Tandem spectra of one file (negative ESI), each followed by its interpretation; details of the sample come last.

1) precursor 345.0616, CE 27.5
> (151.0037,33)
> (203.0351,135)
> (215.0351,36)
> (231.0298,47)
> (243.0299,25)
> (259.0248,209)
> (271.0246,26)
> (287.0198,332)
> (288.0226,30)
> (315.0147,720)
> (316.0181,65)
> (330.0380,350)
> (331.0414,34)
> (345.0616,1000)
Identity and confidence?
[M-H]- of C17H14O8; a weak lead is Axillarin, COc1c(O)cc2oc(-c3ccc(O)c(O)c3)c(OC)c(=O)c2c1O or something close to it. (p = 0.65).
Peak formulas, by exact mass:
  345.0616: C17H13O8- (precursor)
  330.0380: C16H10O8-•
  259.0248: C13H7O6- (loss of C4H6O2)
  231.0298: C12H7O5- (loss of C5H6O3)
  215.0351: C12H7O4- (loss of C5H6O4)
  203.0351: C11H7O4- (loss of C6H6O4)

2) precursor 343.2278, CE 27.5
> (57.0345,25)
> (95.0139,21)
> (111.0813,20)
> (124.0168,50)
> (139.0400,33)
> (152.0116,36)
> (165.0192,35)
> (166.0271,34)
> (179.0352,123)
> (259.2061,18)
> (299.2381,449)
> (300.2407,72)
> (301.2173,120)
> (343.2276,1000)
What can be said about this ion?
C22H31O3-; most likely C22H32O3 as [M-H]-. No structure assigned. (p = 0.89).
Peak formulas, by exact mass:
  343.2276: C22H31O3- (precursor)
  301.2173: C20H29O2- (loss of C2H2O)
  299.2381: C21H31O- (loss of CO2)
  139.0400: C7H7O3-
  124.0168: C6H4O3-•
  111.0813: C7H11O-
  95.0139: C5H3O2-
  57.0345: C3H5O-

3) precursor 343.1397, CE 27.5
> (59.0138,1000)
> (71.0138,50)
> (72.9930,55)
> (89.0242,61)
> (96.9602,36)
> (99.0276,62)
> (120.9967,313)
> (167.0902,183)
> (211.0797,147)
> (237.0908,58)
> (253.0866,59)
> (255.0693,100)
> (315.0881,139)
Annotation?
Low-mass fragments fit 89.0242 C3H5O3-, 72.9930 C2HO3-, 59.0138 C2H3O2-.

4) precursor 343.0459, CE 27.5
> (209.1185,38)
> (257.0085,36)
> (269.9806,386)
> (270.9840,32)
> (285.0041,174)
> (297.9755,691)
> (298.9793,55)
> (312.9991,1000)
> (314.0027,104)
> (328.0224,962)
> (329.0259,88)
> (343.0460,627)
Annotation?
[M-H]- of C17H12O8; best candidate, uncertain: COc1cc2c(=O)oc3c(OC)c(O)cc4c(=O)oc(c1OC)c2c34. (p = 0.60).
Candidates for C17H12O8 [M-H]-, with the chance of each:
  COc1cc2c(=O)oc3c(OC)c(O)cc4c(=O)oc(c1OC)c2c34: 0.60
  COc1cc2oc(=O)c3c(OC)c(O)cc4oc(=O)c(c1OC)c2c43: 0.06
  COc1c(OC)c2oc(=O)c3cc(O)c(O)c4oc(=O)c(c1C)c2c43: 0.05
  COc1cc2c(=O)oc3c(OC)c(OC)cc4c(=O)oc(c1O)c2c34: 0.03
  not listed: 0.26

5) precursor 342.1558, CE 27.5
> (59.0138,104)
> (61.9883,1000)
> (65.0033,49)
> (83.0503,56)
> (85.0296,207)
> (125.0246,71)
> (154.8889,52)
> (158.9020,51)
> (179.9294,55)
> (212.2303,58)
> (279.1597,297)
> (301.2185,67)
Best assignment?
Tentative composition C16H24NO7-. (p = 0.82).
Peak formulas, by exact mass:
  125.0246: C6H5O3-
  85.0296: C4H5O2-
  83.0503: C5H7O-
  65.0033: C4HO-
  59.0138: C2H3O2-

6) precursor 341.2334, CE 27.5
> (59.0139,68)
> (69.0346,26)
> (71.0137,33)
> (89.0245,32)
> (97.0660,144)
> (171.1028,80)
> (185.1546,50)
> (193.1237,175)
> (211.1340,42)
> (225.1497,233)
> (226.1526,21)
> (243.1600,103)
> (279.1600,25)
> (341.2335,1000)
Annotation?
A weak lead: FA 18:2;O3 methyl ester, C19H34O5, [M-H]-. (p = 0.56).
Peak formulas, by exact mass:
  341.2335: C19H33O5- (precursor)
  279.1600: C16H23O4- (loss of C3H10O)
  243.1600: C13H23O4- (loss of C6H10O)
  225.1497: C13H21O3- (loss of C6H12O2)
  211.1340: C12H19O3- (loss of C7H14O2)
  193.1237: C12H17O2- (loss of C7H16O3)
  185.1546: C11H21O2- (loss of C8H12O3)
  171.1028: C9H15O3- (loss of C10H18O2)
  97.0660: C6H9O-
  89.0245: C3H5O3-
  71.0137: C3H3O2-
  69.0346: C4H5O-
  59.0139: C2H3O2-

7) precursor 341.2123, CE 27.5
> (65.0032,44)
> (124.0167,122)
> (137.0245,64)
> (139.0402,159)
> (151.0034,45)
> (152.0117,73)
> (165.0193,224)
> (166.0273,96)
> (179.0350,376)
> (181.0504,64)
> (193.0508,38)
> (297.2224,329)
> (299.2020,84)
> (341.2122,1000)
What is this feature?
C22H29O3-; most likely C22H30O3 as [M-H]-. No structure assigned.

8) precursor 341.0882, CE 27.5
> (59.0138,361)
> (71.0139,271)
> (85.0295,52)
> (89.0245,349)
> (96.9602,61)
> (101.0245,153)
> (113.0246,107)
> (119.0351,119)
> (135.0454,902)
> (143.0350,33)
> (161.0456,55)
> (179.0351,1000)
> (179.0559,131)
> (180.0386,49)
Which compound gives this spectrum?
Likely Caffeic acid 3-glucoside, O=C(O)C=Cc1ccc(O)c(OC2OC(CO)C(O)C(O)C2O)c1 or a close isomer (C15H18O9, [M-H]-). Class: Organooxygen compounds. (p = 0.83).
Peak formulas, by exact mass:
  179.0559: C6H11O6- (loss of C9H6O3)
  179.0351: C9H7O4- (loss of C6H10O5)
  161.0456: C6H9O5- (loss of C9H8O4)
  135.0454: C8H7O2-
  119.0351: C4H7O4-
  113.0246: C5H5O3-
  101.0245: C4H5O3-
  89.0245: C3H5O3-
  85.0295: C4H5O2-
  71.0139: C3H3O2-
  59.0138: C2H3O2-
Candidates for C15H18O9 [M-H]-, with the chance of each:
  Glucocaffeic acid, O=C(O)C=Cc1ccc(OC2OC(CO)C(O)C(O)C2O)c(O)c1: 0.10
  Caffeic acid hexoside, O=C(C=Cc1ccc(O)c(O)c1)OC1OC(CO)C(O)C(O)C1O: 0.10
  Caffeic acid 3-glucoside, O=C(O)C=Cc1ccc(O)c(OC2OC(CO)C(O)C(O)C2O)c1: 0.06
  not listed: 0.74

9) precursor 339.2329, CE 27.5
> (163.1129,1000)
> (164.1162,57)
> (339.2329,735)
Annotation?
[M-H]- of C23H32O2, probably 2,2`-Methylenebis(6-tert-butyl-p-cresol), Cc1cc(Cc2cc(C)cc(C(C)(C)C)c2O)c(O)c(C(C)(C)C)c1. Class: Benzene and substituted derivatives. (p = 0.88).
Peak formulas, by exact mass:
  339.2329: C23H31O2- (precursor)
  163.1129: C11H15O- (piece *c1cc(C)cc(C(C)(C)C)c1O)
Candidates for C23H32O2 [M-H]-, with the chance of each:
  2,2`-Methylenebis(6-tert-butyl-p-cresol), Cc1cc(Cc2cc(C)cc(C(C)(C)C)c2O)c(O)c(C(C)(C)C)c1: 0.88
  not listed: 0.12

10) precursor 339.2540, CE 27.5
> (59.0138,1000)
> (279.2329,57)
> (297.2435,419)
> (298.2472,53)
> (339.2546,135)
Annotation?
[M-H]- of C20H36O4; a weak lead is 8-acetyloxyoctadec-9-enoic acid, CCCCCCCCC=CC(CCCCCCC(=O)O)OC(C)=O or something close to it. (p = 0.52).
Peak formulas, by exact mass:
  339.2546: C20H35O4- (precursor)
  297.2435: C18H33O3- (loss of C2H2O)
  279.2329: C18H31O2- (loss of C2H4O2)
  59.0138: C2H3O2-
Candidates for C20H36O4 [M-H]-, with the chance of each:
  8-acetyloxyoctadec-9-enoic acid, CCCCCCCCC=CC(CCCCCCC(=O)O)OC(C)=O: 0.18
  12-acetyloxyoctadec-9-enoic acid, CCCCCCC(CC=CCCCCCCCC(=O)O)OC(C)=O: 0.14
  10-acetyloxyoctadec-8-enoic acid, CCCCCCCCC(C=CCCCCCCC(=O)O)OC(C)=O: 0.09
  9-acetyloxyoctadec-12-enoic acid, CCCCCC=CCCC(CCCCCCCC(=O)O)OC(C)=O: 0.06
  2-acetyloxyoctadec-9-enoic acid, CCCCCCCCC=CCCCCCCC(OC(C)=O)C(=O)O: 0.06
  not listed: 0.47

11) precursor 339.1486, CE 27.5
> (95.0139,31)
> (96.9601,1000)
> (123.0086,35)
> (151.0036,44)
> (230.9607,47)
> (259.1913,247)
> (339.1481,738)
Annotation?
Tentative composition C14H27O7S-. (p = 0.73).
Peak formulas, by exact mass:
  339.1481: C14H27O7S- (precursor)
  259.1913: C14H27O4- (loss of SO3)
  96.9601: HO4S-

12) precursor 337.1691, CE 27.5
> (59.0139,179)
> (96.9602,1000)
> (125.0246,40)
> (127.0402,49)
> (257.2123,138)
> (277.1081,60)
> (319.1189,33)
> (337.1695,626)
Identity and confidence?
Tentative composition C15H29O6S-. (p = 0.73).
Peak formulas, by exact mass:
  337.1695: C15H29O6S- (precursor)
  257.2123: C15H29O3- (loss of SO3)
  127.0402: C6H7O3-
  125.0246: C6H5O3-
  96.9602: HO4S-
  59.0139: C2H3O2-

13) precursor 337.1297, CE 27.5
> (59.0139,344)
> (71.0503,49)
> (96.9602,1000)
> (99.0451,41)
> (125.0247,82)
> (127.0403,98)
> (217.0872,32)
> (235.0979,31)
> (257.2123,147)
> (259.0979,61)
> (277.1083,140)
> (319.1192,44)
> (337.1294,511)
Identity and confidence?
Losses from the precursor: C2H4O2 to 277.1083. Low-mass fragments fit 127.0403 C6H7O3-, 125.0247 C6H5O3-, 59.0139 C2H3O2-.

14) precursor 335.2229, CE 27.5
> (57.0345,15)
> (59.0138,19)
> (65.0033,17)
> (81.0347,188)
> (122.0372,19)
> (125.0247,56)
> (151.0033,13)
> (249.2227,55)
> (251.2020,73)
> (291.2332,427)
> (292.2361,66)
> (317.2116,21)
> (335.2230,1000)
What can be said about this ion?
[M-H]- of C20H32O4; a weak lead is 1-[2,4,6-trihydroxyphenyl]-1-tetradecanone, CCCCCCCCCCCCCC(=O)c1c(O)cc(O)cc1O or something close to it. Class: Organooxygen compounds. (p = 0.52).
Peak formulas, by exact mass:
  335.2230: C20H31O4- (precursor)
  291.2332: C19H31O2- (loss of CO2)
  251.2020: C16H27O2- (loss of C4H4O2)
  249.2227: C17H29O- (loss of C3H2O3)
  125.0247: C6H5O3-
  81.0347: C5H5O-
  59.0138: C2H3O2-
Candidates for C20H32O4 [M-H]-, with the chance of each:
  1-[2,4,6-trihydroxyphenyl]-1-tetradecanone, CCCCCCCCCCCCCC(=O)c1c(O)cc(O)cc1O: 0.40
  not listed: 0.60

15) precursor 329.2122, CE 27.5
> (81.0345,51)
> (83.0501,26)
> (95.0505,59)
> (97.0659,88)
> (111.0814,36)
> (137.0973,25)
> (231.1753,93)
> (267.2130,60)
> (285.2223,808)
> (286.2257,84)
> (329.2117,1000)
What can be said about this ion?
C21H29O3-; most likely C21H30O3 as [M-H]-. No structure assigned. (p = 0.99).
Peak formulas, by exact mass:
  329.2117: C21H29O3- (precursor)
  285.2223: C20H29O- (loss of CO2)
  267.2130: C20H27- (loss of CH2O3)
  231.1753: C16H23O- (loss of C5H6O2)
  111.0814: C7H11O-
  97.0659: C6H9O-
  95.0505: C6H7O-
  81.0345: C5H5O-
Candidates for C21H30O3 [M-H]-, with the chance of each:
  CC=C(C)C1C(C)=CC2C(O)CCC(C)C2C1=CC=CCC(=O)O: 0.30
  CC=C(C)C1C(C)CC2CC(=O)CC(C)C2C1C=CC=CC(=O)O (in silico): 0.03
  not listed: 0.67

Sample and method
Source given for the study: Syzygium hancei
Acquired on: Q Exactive
Project: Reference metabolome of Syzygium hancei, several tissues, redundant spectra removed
